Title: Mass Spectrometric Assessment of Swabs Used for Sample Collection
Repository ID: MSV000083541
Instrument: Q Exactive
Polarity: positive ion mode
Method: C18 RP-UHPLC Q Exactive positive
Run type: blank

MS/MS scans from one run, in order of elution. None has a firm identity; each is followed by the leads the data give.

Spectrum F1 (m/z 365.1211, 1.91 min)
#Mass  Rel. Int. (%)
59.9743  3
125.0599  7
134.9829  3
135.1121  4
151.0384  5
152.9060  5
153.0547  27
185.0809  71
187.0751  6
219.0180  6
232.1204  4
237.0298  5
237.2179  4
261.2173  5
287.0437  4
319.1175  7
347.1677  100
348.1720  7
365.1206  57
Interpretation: By mass alone: 153.0547 C8H9O3+, 125.0599 C7H9O2+.

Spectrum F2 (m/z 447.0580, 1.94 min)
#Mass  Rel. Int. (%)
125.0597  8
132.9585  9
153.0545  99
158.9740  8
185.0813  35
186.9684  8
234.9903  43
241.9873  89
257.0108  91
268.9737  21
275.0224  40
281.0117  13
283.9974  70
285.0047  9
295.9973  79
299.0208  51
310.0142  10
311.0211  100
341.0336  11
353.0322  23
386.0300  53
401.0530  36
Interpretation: Losses from the precursor: CH2O2 to 401.0530. By mass alone: 153.0545 C8H9O3+, 125.0597 C7H9O2+. Formula candidates: C17H22Cl2NaO8+ (score 0.10, explains 100%).

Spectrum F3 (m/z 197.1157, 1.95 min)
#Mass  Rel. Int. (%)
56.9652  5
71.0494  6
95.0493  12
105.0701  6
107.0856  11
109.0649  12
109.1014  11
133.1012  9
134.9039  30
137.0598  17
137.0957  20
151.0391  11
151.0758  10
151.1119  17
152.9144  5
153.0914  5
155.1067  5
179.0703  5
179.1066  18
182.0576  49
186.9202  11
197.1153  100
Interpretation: Losses from the precursor: H2O to 179.1066, C2H4O2 to 137.0957. By mass alone: 155.1067 C9H15O2+, 151.1119 C10H15O+, 151.0758 C9H11O2+, 133.1012 C10H13+, 109.1014 C8H13+, 109.0649 C7H9O+, 107.0856 C8H11+, 105.0701 C8H9+, 95.0493 C6H7O+, 71.0494 C4H7O+.

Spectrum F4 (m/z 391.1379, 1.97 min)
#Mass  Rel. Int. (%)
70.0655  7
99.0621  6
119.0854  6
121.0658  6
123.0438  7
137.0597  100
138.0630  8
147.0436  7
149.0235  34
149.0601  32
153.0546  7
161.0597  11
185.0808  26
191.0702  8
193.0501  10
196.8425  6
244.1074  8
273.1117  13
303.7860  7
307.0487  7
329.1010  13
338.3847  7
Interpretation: Best ion formula, uncertain: C20H23O8+.
Peaks: 119.0854 C9H11+; 121.0658 C8H9O+; 123.0438 C7H7O2+; 137.0597 C8H9O2+; 147.0436 C9H7O2+; 149.0235 C8H5O3+; 149.0601 C9H9O2+; 153.0546 C8H9O3+; 161.0597 C10H9O2+; 185.0808 C9H13O4+; 191.0702 C11H11O3+; 193.0501 C10H9O4+; 273.1117 C16H17O4+; 329.1010 C18H17O6+

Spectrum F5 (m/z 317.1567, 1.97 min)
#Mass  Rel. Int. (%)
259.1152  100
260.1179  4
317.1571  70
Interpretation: Best ion formula, uncertain: C13H26NaO7+.
Peaks: 259.1152 C10H20NaO6+; 317.1571 C13H26NaO7+ precursor

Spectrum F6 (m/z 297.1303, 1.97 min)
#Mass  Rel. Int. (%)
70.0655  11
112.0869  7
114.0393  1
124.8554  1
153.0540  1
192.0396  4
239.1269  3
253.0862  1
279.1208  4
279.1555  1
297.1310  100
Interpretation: Losses from the precursor: H2O to 279.1208. Formula candidates: C11H17N6O4+ (score 0.89, explains 77%). If right, neutral C11H16N6O4, [M+H]+. If C11H17N6O4+: main product ions: 279.1208 C11H15N6O3+, 112.0869 C5H10N3+, 70.0655 C4H8N+.

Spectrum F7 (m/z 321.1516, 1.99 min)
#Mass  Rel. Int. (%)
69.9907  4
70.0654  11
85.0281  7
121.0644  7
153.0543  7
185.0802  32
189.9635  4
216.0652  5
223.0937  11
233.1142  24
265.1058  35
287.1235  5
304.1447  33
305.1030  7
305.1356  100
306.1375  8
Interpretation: By mass alone: 85.0281 C4H5O2+, 70.0654 C4H8N+.

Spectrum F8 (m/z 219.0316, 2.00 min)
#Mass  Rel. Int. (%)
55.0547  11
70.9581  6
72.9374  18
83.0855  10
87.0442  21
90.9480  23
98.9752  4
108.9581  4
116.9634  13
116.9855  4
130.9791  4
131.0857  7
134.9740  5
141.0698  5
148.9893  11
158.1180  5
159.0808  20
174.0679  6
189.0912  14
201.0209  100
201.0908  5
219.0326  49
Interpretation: Likely iron adduct ion: FeC7H15O4+.

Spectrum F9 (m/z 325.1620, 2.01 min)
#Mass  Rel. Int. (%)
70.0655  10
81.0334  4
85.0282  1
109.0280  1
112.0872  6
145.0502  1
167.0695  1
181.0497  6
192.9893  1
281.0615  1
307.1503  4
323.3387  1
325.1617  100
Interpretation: Formula candidates: C13H21N6O4+ (score 0.67, explains 86%). If right, neutral C13H20N6O4, [M+H]+. If C13H21N6O4+: main product ions: 307.1503 C13H19N6O3+, 181.0497 C9H9O4+, 167.0695 C9H11O3+, 112.0872 C5H10N3+, 109.0280 C6H5O2+, 85.0282 C4H5O2+, 81.0334 C5H5O+, 70.0655 C4H8N+.

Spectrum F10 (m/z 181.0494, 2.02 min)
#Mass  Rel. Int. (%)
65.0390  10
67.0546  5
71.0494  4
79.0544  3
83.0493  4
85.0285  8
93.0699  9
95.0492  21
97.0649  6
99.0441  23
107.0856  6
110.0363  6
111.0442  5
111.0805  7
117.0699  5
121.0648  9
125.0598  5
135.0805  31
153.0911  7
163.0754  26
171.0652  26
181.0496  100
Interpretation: Composition C9H9O4+; not identified further.
Peaks: 65.0390 C5H5+; 67.0546 C5H7+; 79.0544 C6H7+; 83.0493 C5H7O+; 85.0285 C4H5O2+; 93.0699 C7H9+; 95.0492 C6H7O+; 97.0649 C6H9O+; 99.0441 C5H7O2+; 110.0363 C6H6O2+•; 111.0442 C6H7O2+; 125.0598 C7H9O2+; 181.0496 C9H9O4+ precursor

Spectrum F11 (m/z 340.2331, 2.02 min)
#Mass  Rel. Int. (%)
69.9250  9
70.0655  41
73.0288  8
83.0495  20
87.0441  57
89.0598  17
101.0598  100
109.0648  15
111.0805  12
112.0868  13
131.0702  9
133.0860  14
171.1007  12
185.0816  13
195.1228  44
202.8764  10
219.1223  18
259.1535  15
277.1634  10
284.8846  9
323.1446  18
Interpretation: Best ion formula, uncertain: C15H34NO7+.
Peaks: 73.0288 C3H5O2+; 83.0495 C5H7O+; 87.0441 C4H7O2+; 89.0598 C4H9O2+; 101.0598 C5H9O2+; 109.0648 C7H9O+; 111.0805 C7H11O+; 131.0702 C6H11O3+; 133.0860 C6H13O3+; 185.0816 C9H13O4+; 195.1228 C8H19O5+; 259.1535 C13H23O5+

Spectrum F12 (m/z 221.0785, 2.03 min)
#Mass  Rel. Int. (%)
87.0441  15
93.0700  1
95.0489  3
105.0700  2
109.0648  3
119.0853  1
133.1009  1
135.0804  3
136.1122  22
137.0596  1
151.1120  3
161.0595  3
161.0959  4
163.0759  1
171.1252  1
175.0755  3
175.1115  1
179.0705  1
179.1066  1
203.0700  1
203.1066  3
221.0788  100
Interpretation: Best ion formula, uncertain: C10H14NaO4+. This scan alone may not settle the call.

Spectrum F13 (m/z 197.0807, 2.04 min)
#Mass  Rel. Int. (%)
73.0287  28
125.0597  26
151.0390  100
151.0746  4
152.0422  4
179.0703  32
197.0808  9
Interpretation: [M+H]+ of C10H12O4; best candidate, uncertain: beta-Hydroxypropiovanillone, COc1cc(C(=O)CCO)ccc1O.
Structure candidates for C10H12O4 [M+H]+, most likely first: beta-Hydroxypropiovanillone, COc1cc(C(=O)CCO)ccc1O 0.58; 3-hydroxy-1-(3-hydroxy-4-methoxyphenyl)propan-1-one, COc1ccc(C(=O)CCO)cc1O 0.03; something else 0.39
Peaks: 73.0287 C3H5O2+; 125.0597 C7H9O2+; 151.0390 C8H7O3+; 151.0746 C9H11O2+; 179.0703 C10H11O3+; 197.0808 C10H13O4+ precursor

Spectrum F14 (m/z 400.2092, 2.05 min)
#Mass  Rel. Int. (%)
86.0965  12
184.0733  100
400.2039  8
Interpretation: A weak lead: LPC 8:0;O, C16H34NO8P, [M+H]+.
Peaks: 86.0965 C5H12N+; 184.0733 C5H15NO4P+

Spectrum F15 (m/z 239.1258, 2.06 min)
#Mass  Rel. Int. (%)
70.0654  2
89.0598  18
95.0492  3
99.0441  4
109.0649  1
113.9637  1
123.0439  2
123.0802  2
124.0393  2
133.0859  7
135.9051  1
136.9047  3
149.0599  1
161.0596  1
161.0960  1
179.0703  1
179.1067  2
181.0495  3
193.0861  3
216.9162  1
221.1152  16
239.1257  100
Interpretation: Losses from the precursor: H2O to 221.1152. By mass alone: 133.0859 C6H13O3+, 99.0441 C5H7O2+, 89.0598 C4H9O2+, 70.0654 C4H8N+. Often a marker: 133.0859 (polyethylene glycol unit), 89.0598 (polyethylene glycol unit); isomers are possible.
